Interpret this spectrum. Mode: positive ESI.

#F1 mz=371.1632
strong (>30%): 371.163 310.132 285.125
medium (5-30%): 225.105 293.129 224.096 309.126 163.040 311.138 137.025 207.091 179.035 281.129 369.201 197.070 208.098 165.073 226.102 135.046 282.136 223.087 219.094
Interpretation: Precursor loses C6H10O4 to 225.105. No formula scored well. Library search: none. tR 219 s.

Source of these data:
Sample origin: Solanum tuberosum
Acquired on: maXis Impact
Run details: treatment: Chips; method: C18 reversed-phase, positive polarity, maXis Impact; flesh color: Red; strain: All Red; material: potato tuber
Project: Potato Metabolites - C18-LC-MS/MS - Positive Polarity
